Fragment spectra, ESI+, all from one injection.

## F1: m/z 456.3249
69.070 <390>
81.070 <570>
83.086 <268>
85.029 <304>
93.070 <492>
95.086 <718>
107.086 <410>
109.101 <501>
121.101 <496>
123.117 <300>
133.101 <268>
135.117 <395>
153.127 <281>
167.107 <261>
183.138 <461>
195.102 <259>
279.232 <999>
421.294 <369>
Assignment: Low-mass fragments fit 135.117 C10H15+, 123.117 C9H15+, 109.101 C8H13+, 107.086 C8H11+, 95.086 C7H11+, 93.070 C7H9+, 85.029 C4H5O2+, 83.086 C6H11+, 81.070 C6H9+, 69.070 C5H9+. It comes off at 326 s.

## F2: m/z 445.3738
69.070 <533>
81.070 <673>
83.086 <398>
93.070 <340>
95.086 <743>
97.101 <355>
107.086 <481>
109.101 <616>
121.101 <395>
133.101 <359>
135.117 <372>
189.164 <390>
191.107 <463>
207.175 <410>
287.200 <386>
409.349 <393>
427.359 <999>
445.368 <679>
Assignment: Low-mass fragments fit 135.117 C10H15+, 109.101 C8H13+, 107.086 C8H11+, 97.101 C7H13+, 95.086 C7H11+, 93.070 C7H9+, 83.086 C6H11+, 81.070 C6H9+, 69.070 C5H9+. It comes off at 326 s.

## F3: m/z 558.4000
57.070 <194> = C4H9+
67.055 <267> = C5H7+
81.070 <434> = C6H9+
83.086 <196> = C6H11+
89.060 <221>
93.070 <202> = C7H9+
95.086 <428> = C7H11+
97.101 <439> = C7H13+
107.086 <234> = C8H11+
109.101 <350> = C8H13+
125.096 <576>
183.138 <271> = C11H19O2+
189.112 <433> = C9H17O4+
227.128 <999> = C12H19O4+
245.138 <552> = C12H21O5+
279.232 <340> = C18H31O2+
353.269 <214> = C21H37O4+
523.363 <474> = C30H51O7+ loss of H2O + NH3
Assignment: Tentative composition C30H56NO8+. It comes off at 327 s.

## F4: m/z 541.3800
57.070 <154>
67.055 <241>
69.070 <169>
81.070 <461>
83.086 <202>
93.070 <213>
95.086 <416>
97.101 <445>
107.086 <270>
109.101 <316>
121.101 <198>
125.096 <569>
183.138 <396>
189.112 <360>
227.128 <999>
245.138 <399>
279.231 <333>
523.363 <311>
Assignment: Low-mass fragments fit 109.101 C8H13+, 107.086 C8H11+, 97.101 C7H13+, 95.086 C7H11+, 93.070 C7H9+, 83.086 C6H11+, 81.070 C6H9+, 69.070 C5H9+, 67.055 C5H7+, 57.070 C4H9+. It comes off at 327 s.

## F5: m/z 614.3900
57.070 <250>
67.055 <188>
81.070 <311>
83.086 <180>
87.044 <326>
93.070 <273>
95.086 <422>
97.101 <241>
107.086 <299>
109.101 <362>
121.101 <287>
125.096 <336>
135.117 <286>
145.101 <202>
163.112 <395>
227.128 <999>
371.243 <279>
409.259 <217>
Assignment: Tentative formulas, best first: C32H56NO10+ 0.31. Low-mass fragments fit 145.101 C11H13+, 135.117 C10H15+, 109.101 C8H13+, 107.086 C8H11+, 97.101 C7H13+, 95.086 C7H11+, 93.070 C7H9+, 87.044 C4H7O2+, 83.086 C6H11+, 81.070 C6H9+, 67.055 C5H7+, 57.070 C4H9+. It comes off at 327 s.

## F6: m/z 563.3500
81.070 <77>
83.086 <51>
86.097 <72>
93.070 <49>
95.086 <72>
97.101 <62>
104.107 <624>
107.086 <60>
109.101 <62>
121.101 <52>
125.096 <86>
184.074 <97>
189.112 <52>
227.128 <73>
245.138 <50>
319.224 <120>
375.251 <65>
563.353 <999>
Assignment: Low-mass fragments fit 109.101 C8H13+, 107.086 C8H11+, 104.107 C5H14NO+, 97.101 C7H13+, 95.086 C7H11+, 93.070 C7H9+, 86.097 C5H12N+, 83.086 C6H11+, 81.070 C6H9+. Commonly read as 104.107 (choline), though other structures fit. It comes off at 327 s.

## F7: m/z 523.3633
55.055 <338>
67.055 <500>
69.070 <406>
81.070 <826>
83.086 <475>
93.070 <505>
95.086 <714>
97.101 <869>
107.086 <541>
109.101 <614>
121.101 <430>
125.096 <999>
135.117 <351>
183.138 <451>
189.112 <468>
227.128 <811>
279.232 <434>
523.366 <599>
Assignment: Tentative formulas, best first: C30H51O7+ 0.64. The first would be C30H50O7 as [M+H]+. If C30H51O7+: peaks explained: 279.232 C18H31O2+, 227.128 C12H19O4+, 189.112 C9H17O4+, 183.138 C11H19O2+, 135.117 C10H15+, 109.101 C8H13+, 107.086 C8H11+, 97.101 C7H13+, 95.086 C7H11+, 93.070 C7H9+, 83.086 C6H11+, 81.070 C6H9+, 69.070 C5H9+, 67.055 C5H7+, 55.055 C4H7+. It comes off at 328 s.

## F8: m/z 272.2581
55.055 <399> = C4H7+
57.070 <505> = C4H9+
67.055 <307> = C5H7+
69.070 <999> = C5H9+
71.086 <344> = C5H11+
81.070 <617> = C6H9+
83.086 <889> = C6H11+
95.086 <841> = C7H11+
97.101 <728> = C7H13+
107.086 <227> = C8H11+
109.101 <519> = C8H13+
111.117 <293> = C8H15+
121.101 <269>
123.117 <254> = C9H15+
133.101 <251>
135.117 <273> = C10H15+
217.195 <217>
272.258 <391> = C16H34NO2+ precursor
Assignment: C16H34NO2+; most likely C16H30O2 as [M+NH4]+. No structure assigned. Estimated probability 0.79. It comes off at 328 s.

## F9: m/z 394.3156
57.070 <260> = C4H9+
69.070 <106> = C5H9+
71.086 <286> = C5H11+
81.070 <182> = C6H9+
83.086 <114> = C6H11+
85.101 <213> = C6H13+
87.044 <999> = C4H7O2+
89.060 <555> = C4H9O2+
95.086 <173> = C7H11+
97.101 <78> = C7H13+
103.039 <81> = C4H7O3+
107.085 <77> = C8H11+
109.101 <123> = C8H13+
121.101 <84>
133.086 <167>
151.097 <299> = C6H15O4+
195.123 <80> = C8H19O5+
291.253 <250> = C16H35O4+
Assignment: Tentative composition C20H44NO6+. Estimated probability 0.52. It comes off at 328 s.
Candidates for C20H40O6 [M+NH4]+, with the chance of each: methyl 3-[2-[2-(2-decoxyethoxy)ethoxy]ethoxy]propanoate, CCCCCCCCCCOCCOCCOCCOCCC(=O)OC (0.27); 4-[2-[2-(2-decoxyethoxy)ethoxy]ethoxy]butanoic acid, CCCCCCCCCCOCCOCCOCCOCCCC(=O)O (0.03); none of these (0.70)

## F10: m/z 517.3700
57.070 <64> = C4H9+
67.055 <69> = C5H7+
69.070 <71> = C5H9+
71.086 <58> = C5H11+
81.070 <149> = C6H9+
83.086 <76> = C6H11+
93.070 <91> = C7H9+
95.086 <156> = C7H11+
97.101 <82> = C7H13+
107.086 <82> = C8H11+
109.101 <119> = C8H13+
111.080 <66> = C7H11O+
119.086 <56> = C9H11+
121.101 <97>
123.117 <60> = C9H15+
125.096 <93>
135.117 <60> = C10H15+
517.373 <999> = C28H53O8+ precursor
Assignment: Tentative composition C28H53O8+. A better scan would help confirm this. Estimated probability 0.70. It comes off at 329 s.

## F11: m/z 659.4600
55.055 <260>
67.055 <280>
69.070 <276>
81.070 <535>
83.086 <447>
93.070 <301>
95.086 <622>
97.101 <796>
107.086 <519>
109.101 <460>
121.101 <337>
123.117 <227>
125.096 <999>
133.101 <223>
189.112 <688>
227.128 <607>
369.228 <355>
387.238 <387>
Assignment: Low-mass fragments fit 123.117 C9H15+, 109.101 C8H13+, 107.086 C8H11+, 97.101 C7H13+, 95.086 C7H11+, 93.070 C7H9+, 83.086 C6H11+, 81.070 C6H9+, 69.070 C5H9+, 67.055 C5H7+, 55.055 C4H7+. It comes off at 329 s.

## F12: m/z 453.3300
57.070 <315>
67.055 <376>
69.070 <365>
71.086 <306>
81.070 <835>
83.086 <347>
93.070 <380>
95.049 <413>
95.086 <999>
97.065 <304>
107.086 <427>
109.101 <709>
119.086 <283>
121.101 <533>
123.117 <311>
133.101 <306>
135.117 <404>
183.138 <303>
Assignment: Tentative formulas, best first: C25H45N2O5+ 0.55. The first would be C25H44N2O5 as [M+H]+. If C25H45N2O5+: fragment formulas: 183.138 C11H19O2+, 135.117 C10H15+, 123.117 C9H15+, 119.086 C9H11+, 109.101 C8H13+, 107.086 C8H11+, 97.065 C6H9O+, 95.086 C7H11+, 95.049 C6H7O+, 93.070 C7H9+, 83.086 C6H11+, 81.070 C6H9+, 71.086 C5H11+, 69.070 C5H9+, 67.055 C5H7+, 57.070 C4H9+. It comes off at 330 s.

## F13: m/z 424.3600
57.070 <282> = C4H9+
69.070 <61> = C5H9+
71.086 <279> = C5H11+
73.065 <48> = C4H9O+
81.070 <63> = C6H9+
83.086 <47> = C6H11+
85.101 <188> = C6H13+
89.060 <999>
95.086 <79> = C7H11+
97.101 <59> = C7H13+
109.101 <59> = C8H13+
121.101 <45>
133.086 <488>
151.097 <41> = C6H15O4+
177.112 <89>
239.149 <153> = C10H23O6+
257.248 <41>
407.337 <197> = C22H47O6+ loss of NH3
Assignment: Tentatively Laureth-5, CCCCCCCCCCCCOCCOCCOCCOCCOCCO or a related isomer (C22H46O6, [M+NH4]+). Likely class: Organooxygen compounds. Estimated probability 0.68. It comes off at 330 s.
Candidates for C22H46O6 [M+NH4]+, with the chance of each: Laureth-5, CCCCCCCCCCCCOCCOCCOCCOCCOCCO (0.68); CCCCCC(C)CCCCCOCCOCCOCCOCCOCCO (0.07); CCCCCCCCC(C)CCOCCOCCOCCOCCOCCO (0.06); CCCCCCC(C)CCCCOCCOCCOCCOCCOCCO (0.03); none of these (0.16)

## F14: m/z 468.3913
57.070 <285> = C4H9+
69.070 <84> = C5H9+
71.086 <288> = C5H11+
81.070 <118> = C6H9+
83.086 <72> = C6H11+
85.101 <191> = C6H13+
89.060 <999>
93.070 <72> = C7H9+
95.086 <162> = C7H11+
97.101 <94> = C7H13+
107.086 <74> = C8H11+
109.101 <115> = C8H13+
121.101 <85>
133.086 <449>
177.113 <128>
215.089 <114>
283.175 <93> = C12H27O7+
451.367 <115>
Assignment: Tentatively Hexaethylene glycol monododecyl ether, CCCCCCCCCCCCOCCOCCOCCOCCOCCOCCO or a related isomer (C24H50O7, [M+NH4]+). Likely class: Organooxygen compounds. Estimated probability 0.53. It comes off at 330 s.
Candidates for C24H50O7 [M+NH4]+, with the chance of each: Hexaethylene glycol monododecyl ether, CCCCCCCCCCCCOCCOCCOCCOCCOCCOCCO (0.53); none of these (0.47)

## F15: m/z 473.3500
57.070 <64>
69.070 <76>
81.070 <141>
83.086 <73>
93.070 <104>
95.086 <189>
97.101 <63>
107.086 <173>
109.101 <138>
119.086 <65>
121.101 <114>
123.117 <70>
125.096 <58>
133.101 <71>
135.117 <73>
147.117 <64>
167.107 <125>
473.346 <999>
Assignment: Tentative formulas, best first: C26H49O7+ 0.20. Low-mass fragments fit 147.117 C11H15+, 135.117 C10H15+, 123.117 C9H15+, 119.086 C9H11+, 109.101 C8H13+, 107.086 C8H11+, 97.101 C7H13+, 95.086 C7H11+, 93.070 C7H9+, 83.086 C6H11+, 81.070 C6H9+, 69.070 C5H9+, 57.070 C4H9+. It comes off at 330 s.

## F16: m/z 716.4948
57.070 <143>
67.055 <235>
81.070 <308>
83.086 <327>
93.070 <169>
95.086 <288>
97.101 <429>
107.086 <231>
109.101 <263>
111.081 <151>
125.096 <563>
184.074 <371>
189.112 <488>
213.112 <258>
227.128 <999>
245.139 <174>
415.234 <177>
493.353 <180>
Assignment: Tentative formulas, best first: C38H70NO11+ 0.17. Low-mass fragments fit 109.101 C8H13+, 107.086 C8H11+, 97.101 C7H13+, 95.086 C7H11+, 93.070 C7H9+, 83.086 C6H11+, 81.070 C6H9+, 67.055 C5H7+, 57.070 C4H9+. It comes off at 330 s.

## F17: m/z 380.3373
57.070 <286> = C4H9+
69.070 <42> = C5H9+
71.086 <253> = C5H11+
73.065 <32>
81.070 <59> = C6H9+
83.086 <43> = C6H11+
85.101 <180> = C6H13+
89.060 <999>
95.086 <68> = C7H11+
97.101 <45> = C7H13+
107.070 <70> = C4H11O3+
109.101 <40>
133.086 <378>
151.097 <53> = C6H15O4+
177.112 <81>
195.123 <289> = C8H19O5+
257.248 <31>
363.311 <297> = C20H43O5+ loss of NH3
Assignment: Likely 3,6,9,12-Tetraoxatetracosan-1-ol, CCCCCCCCCCCCOCCOCCOCCOCCO or a close isomer (C20H42O5, [M+NH4]+). Likely class: Organooxygen compounds. Estimated probability 0.78. It comes off at 331 s.
Candidates for C20H42O5 [M+NH4]+, with the chance of each: 3,6,9,12-Tetraoxatetracosan-1-ol, CCCCCCCCCCCCOCCOCCOCCOCCO (0.78); 2-[2-[2-[2-(5-methylundecoxy)ethoxy]ethoxy]ethoxy]ethanol, CCCCCCC(C)CCCCOCCOCCOCCOCCO (0.05); none of these (0.17)

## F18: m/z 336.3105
57.070 <290> = C4H9+
67.055 <37>
69.070 <57> = C5H9+
71.086 <274> = C5H11+
81.070 <67> = C6H9+
83.086 <58> = C6H11+
85.101 <194> = C6H13+
89.060 <999>
95.086 <76> = C7H11+
97.101 <60> = C7H13+
107.070 <59> = C4H11O3+
107.086 <26>
109.101 <54> = C8H13+
111.117 <28>
121.101 <32>
133.086 <250>
151.097 <543> = C6H15O4+
319.284 <126> = C18H39O4+ loss of NH3
Assignment: Likely Triethylene Glycol Monododecyl Ether, CCCCCCCCCCCCOCCOCCOCCO or a close isomer (C18H38O4, [M+NH4]+). Estimated probability 0.79. It comes off at 331 s.
Candidates for C18H38O4 [M+NH4]+, with the chance of each: Triethylene Glycol Monododecyl Ether, CCCCCCCCCCCCOCCOCCOCCO (0.79); 2-[2-[2-(10-methylundecoxy)ethoxy]ethoxy]ethanol, CC(C)CCCCCCCCCOCCOCCOCCO (0.03); none of these (0.18)

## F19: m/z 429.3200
57.070 <140> = C4H9+
67.055 <105> = C5H7+
69.070 <201> = C5H9+
71.086 <134> = C5H11+
81.070 <260> = C6H9+
83.086 <155> = C6H11+
85.101 <93> = C6H13+
93.070 <147> = C7H9+
95.086 <310> = C7H11+
97.101 <122> = C7H13+
107.086 <181> = C8H11+
109.101 <242> = C8H13+
121.101 <154>
123.117 <124> = C9H15+
133.101 <131>
135.117 <126> = C10H15+
149.133 <98> = C11H17+
429.320 <999> = C22H46NaO6+ precursor
Assignment: Tentative composition C22H46NaO6+. A better scan would help confirm this. Estimated probability 0.58. It comes off at 331 s.

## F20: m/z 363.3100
57.070 <364> = C4H9+
67.055 <67> = C5H7+
69.070 <108> = C5H9+
71.086 <351> = C5H11+
81.070 <185> = C6H9+
83.086 <95> = C6H11+
85.101 <200> = C6H13+
89.060 <999>
93.070 <88> = C7H9+
95.086 <213> = C7H11+
97.101 <97> = C7H13+
107.070 <87> = C4H11O3+
107.086 <102> = C8H11+
109.101 <129> = C8H13+
121.101 <102>
133.086 <336>
135.117 <100> = C10H15+
195.123 <178> = C8H19O5+
Assignment: Tentatively 3,6,9,12-Tetraoxatetracosan-1-ol, CCCCCCCCCCCCOCCOCCOCCOCCO or a related isomer (C20H42O5, [M+H]+). Likely class: Organooxygen compounds. Estimated probability 0.64. It comes off at 331 s.
Candidates for C20H42O5 [M+H]+, with the chance of each: 3,6,9,12-Tetraoxatetracosan-1-ol, CCCCCCCCCCCCOCCOCCOCCOCCO (0.64); 2-[2-[2-[2-(3-methylundecoxy)ethoxy]ethoxy]ethoxy]ethanol, CCCCCCCCC(C)CCOCCOCCOCCOCCO (0.04); 2-[2-[2-[2-(5-methylundecoxy)ethoxy]ethoxy]ethoxy]ethanol, CCCCCCC(C)CCCCOCCOCCOCCOCCO (0.03); none of these (0.29)

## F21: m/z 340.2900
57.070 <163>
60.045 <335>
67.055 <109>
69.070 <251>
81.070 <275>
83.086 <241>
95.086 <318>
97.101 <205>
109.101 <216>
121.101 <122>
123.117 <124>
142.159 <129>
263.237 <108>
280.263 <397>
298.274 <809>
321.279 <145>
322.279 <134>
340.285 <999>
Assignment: Mass differences fit H2O to 322.279. Low-mass fragments fit 123.117 C9H15+, 109.101 C8H13+, 97.101 C7H13+, 95.086 C7H11+, 83.086 C6H11+, 81.070 C6H9+, 69.070 C5H9+, 67.055 C5H7+, 60.045 C2H6NO+, 57.070 C4H9+. It comes off at 331 s.

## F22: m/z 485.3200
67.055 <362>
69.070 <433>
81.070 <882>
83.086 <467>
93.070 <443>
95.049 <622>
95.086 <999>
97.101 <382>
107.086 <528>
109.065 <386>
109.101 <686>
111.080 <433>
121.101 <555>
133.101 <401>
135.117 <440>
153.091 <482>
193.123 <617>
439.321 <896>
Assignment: Low-mass fragments fit 135.117 C10H15+, 109.101 C8H13+, 107.086 C8H11+, 97.101 C7H13+, 95.086 C7H11+, 93.070 C7H9+, 83.086 C6H11+, 81.070 C6H9+, 69.070 C5H9+, 67.055 C5H7+. It comes off at 332 s.

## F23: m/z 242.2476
55.055 <13>
57.070 <389> = C4H9+
69.070 <27> = C5H9+
71.086 <291> = C5H11+
74.060 <25> = C3H8NO+
81.070 <13>
83.086 <21> = C6H11+
85.101 <171> = C6H13+
88.076 <111> = C4H10NO+
95.086 <11>
97.101 <14>
99.117 <8>
102.091 <65> = C5H12NO+
109.102 <8>
116.107 <24> = C6H14NO+
121.102 <9>
130.123 <8>
242.248 <999> = C15H32NO+ precursor
Assignment: C15H32NO+; most likely C15H31NO as [M+H]+. No structure assigned. Estimated probability 0.87. It comes off at 332 s.

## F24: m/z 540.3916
59.050 <224> = C3H7O+
81.070 <390> = C6H9+
93.070 <397> = C7H9+
95.086 <300> = C7H11+
99.044 <202> = C5H7O2+
107.086 <261> = C8H11+
109.101 <277> = C8H13+
121.101 <255>
135.117 <201> = C10H15+
149.096 <250>
163.112 <224> = C11H15O+
167.107 <317> = C10H15O2+
191.107 <320> = C12H15O2+
209.117 <999> = C12H17O3+
264.268 <286> = C18H34N+
265.272 <359>
279.232 <264> = C18H31O2+
505.353 <457> = C30H49O6+ loss of H2O + NH3
Assignment: Tentative composition C30H54NO7+. Estimated probability 0.56. It comes off at 333 s.

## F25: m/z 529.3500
81.070 <321> = C6H9+
95.086 <426> = C7H11+
109.101 <280> = C8H13+
119.086 <288> = C9H11+
121.101 <259>
133.101 <256>
135.117 <276> = C10H15+
147.117 <256> = C11H15+
159.117 <256> = C12H15+
187.112 <356> = C13H15O+
189.164 <999> = C14H21+
191.180 <253> = C14H23+
203.180 <254> = C15H23+
219.138 <328> = C14H19O2+
451.321 <377>
469.332 <291>
511.342 <435> = C30H48NaO5+ loss of H2O
529.353 <884> = C30H50NaO6+ precursor
Assignment: C30H50NaO6+; most likely C30H50O6 as [M+Na]+. No structure assigned. A better scan would help confirm this. Estimated probability 0.75. It comes off at 333 s.

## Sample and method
Species: Homo sapiens
Acquired on: Q Exactive
Method: C18 positive ESI, Q Exactive
Clinical group: healthy
Material: nasal cavity
Extract: ethanol-water (9:1)
Title: Amerindians UrbanizationGradient
Tags: feces, urine, skin, urban
Repository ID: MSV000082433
